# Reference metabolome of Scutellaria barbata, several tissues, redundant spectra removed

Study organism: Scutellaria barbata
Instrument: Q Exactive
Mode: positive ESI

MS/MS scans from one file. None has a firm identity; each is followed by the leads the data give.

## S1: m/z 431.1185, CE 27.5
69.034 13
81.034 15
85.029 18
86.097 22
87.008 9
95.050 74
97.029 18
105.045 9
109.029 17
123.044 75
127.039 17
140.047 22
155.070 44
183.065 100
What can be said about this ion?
Low-mass fragments fit 155.070 C8H11O3+, 127.039 C6H7O3+, 123.044 C7H7O2+, 109.029 C6H5O2+, 105.045 C6H5N2+, 97.029 C5H5O2+, 95.050 C6H7O+, 87.008 C3H3O3+, 86.097 C5H12N+, 85.029 C4H5O2+, 81.034 C5H5O+.

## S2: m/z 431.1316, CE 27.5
81.070 1 C6H9+
91.055 1 C7H7+
98.976 6
100.022 1
105.070 1 C8H9+
121.029 3 C7H5O2+
137.023 2 C7H5O3+
157.102 2 C12H13+
158.997 1
341.104 1 C19H17O6+ (CH7NaO3 lost)
387.141 13 C19H24NaO7+ (CO2 lost)
413.121 2 C20H22NaO8+ (H2O lost)
414.174 2
431.131 100 C20H24NaO9+ (precursor)
What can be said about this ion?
Ion formula probably C20H24NaO9+.

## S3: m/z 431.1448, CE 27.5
67.019 2
68.998 7 C3HO2+
83.013 39 C4H3O2+
84.045 35 C4H6NO+
101.072 3
121.065 11 C8H9O+
130.050 52 C5H8NO3+
147.076 64 C5H11N2O3+
153.018 8 C7H5O4+
181.013 87 C8H5O5+
199.024 95 C8H7O6+
200.027 2
285.076 100 C16H13O5+
286.079 5
Which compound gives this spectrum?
Ion formula probably C21H23N2O8+.

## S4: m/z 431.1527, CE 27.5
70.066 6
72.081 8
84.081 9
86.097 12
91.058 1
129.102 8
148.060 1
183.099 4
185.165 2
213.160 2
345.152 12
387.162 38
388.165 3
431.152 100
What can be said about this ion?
Precursor loses CO2 to 387.162, C3H2O3 to 345.152. Low-mass fragments fit 129.102 C6H13N2O+, 86.097 C5H12N+, 84.081 C5H10N+, 70.066 C4H8N+. Candidate ion formulas, none certain: C15H23N6O9+, score 0.28.

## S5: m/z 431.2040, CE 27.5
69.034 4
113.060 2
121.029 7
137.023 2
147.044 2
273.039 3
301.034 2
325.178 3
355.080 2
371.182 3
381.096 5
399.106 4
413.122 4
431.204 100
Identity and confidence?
Composition C22H32NaO7+; not identified further.

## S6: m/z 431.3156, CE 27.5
55.055 75 C4H7+
67.055 51 C5H7+
81.071 66 C6H9+
83.050 98 C5H7O+
91.055 47 C7H7+
93.070 69 C7H9+
95.086 66 C7H11+
105.070 100 C8H9+
107.086 70 C8H11+
119.086 73 C9H11+
121.101 43 C9H13+
133.101 59 C10H13+
147.116 42 C11H15+
159.117 45 C12H15+
Annotation?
Ion C27H43O4+, likely [M+H]+ of C27H42O4; structure open.

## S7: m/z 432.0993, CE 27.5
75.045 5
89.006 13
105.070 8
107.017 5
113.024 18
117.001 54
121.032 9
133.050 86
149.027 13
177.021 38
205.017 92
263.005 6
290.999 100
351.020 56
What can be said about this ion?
Low-mass fragments fit 133.050 C5H9O4+, 113.024 C5H5O3+, 105.070 C8H9+. Candidate ion formulas, none certain: C21H19N3NaO4S+, score 0.10.

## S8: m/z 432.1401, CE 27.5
70.066 40 C4H8N+
73.064 100 C4H9O+
112.087 25 C5H10N3+
129.090 27
130.098 32 C5H12N3O+
187.039 16 C11H7O3+
218.045 40 C11H8NO4+
257.044 27 C14H9O5+
278.077 42 C12H12N3O5+
285.039 32 C15H9O6+
336.086 19 C19H14NO5+ (CH8N2O3 lost)
396.119 48 C20H18N3O6+ (2 H2O lost)
414.130 33 C20H20N3O7+ (H2O lost)
432.141 12 C20H22N3O8+ (precursor)
What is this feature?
Ion formula probably C20H22N3O8+.

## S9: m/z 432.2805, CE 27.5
87.045 5 C4H7O2+
89.060 100 C4H9O2+ (*CCOCCO)
107.071 2
121.029 3
131.070 2
133.086 56 C6H13O3+ (*CCOCCOCCO)
177.112 19 C8H17O4+ (*CCOCCOCCOCCO)
221.138 3
415.253 14 C18H39O10+ (NH3 lost)
What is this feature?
[M+NH4]+ of C18H38O10, probably Nonaethylene glycol, OCCOCCOCCOCCOCCOCCOCCOCCOCCO. Likely class: Organooxygen compounds.
Chance of each structure for C18H38O10 [M+NH4]+: Nonaethylene glycol, OCCOCCOCCOCCOCCOCCOCCOCCOCCO, p=88% | not listed, p=12%

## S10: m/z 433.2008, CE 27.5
53.039 3
77.039 3
95.050 15 C6H7O+
105.034 100 C7H5O+
311.164 2
Best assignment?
Ion formula probably C27H29O5+.

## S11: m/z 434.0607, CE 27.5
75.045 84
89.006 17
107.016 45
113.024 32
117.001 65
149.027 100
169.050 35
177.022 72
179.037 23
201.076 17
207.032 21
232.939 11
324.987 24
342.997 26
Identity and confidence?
Precursor loses C3H9NO2 to 342.997. Low-mass fragments fit 113.024 C5H5O3+.

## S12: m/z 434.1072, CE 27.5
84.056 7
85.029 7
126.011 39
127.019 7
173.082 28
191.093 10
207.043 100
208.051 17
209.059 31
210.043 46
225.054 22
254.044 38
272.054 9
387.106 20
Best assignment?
Precursor loses C6H12O6 to 254.044. Low-mass fragments fit 173.082 C9H9N4+, 85.029 C4H5O2+. Candidate ion formulas, none certain: C14H21N5O9P+, score 0.48.

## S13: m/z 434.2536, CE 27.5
55.055 8 C4H7+
67.055 15 C5H7+
71.086 12 C5H11+
79.055 5 C6H7+
81.071 6 C6H9+
95.086 5 C7H11+
99.081 8 C6H11O+
109.102 7 C8H13+
124.039 100 C6H6NO2+
147.044 9 C9H7O2+
151.112 9 C10H15O+
280.154 9 C15H22NO4+
293.211 8 C18H29O3+
434.253 71 C24H36NO6+ (precursor)
Identity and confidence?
Ion formula probably C24H36NO6+.

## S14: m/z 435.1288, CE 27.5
61.029 2
69.034 5 C4H5O+
81.034 3
85.029 21 C4H5O2+
97.029 6 C5H5O2+
103.055 6 C8H7+
127.039 4
131.049 22 C9H7O+
169.013 54 C7H5O5+
173.060 2
187.024 2
199.023 2
273.076 100 C15H13O5+
274.080 5
Which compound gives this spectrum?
Likely naringenin-7-O-glucoside, O=C1CC(c2ccc(O)cc2)Oc2cc(OC3OC(CO)C(O)C(O)C3O)cc(O)c21 or a close isomer (C21H22O10, [M+H]+). Likely class: Flavonoids.

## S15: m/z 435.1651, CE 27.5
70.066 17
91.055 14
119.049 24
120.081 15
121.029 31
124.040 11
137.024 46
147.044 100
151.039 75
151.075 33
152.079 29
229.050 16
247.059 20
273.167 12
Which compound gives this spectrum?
Low-mass fragments fit 124.040 C6H6NO2+, 120.081 C8H10N+, 91.055 C7H7+.
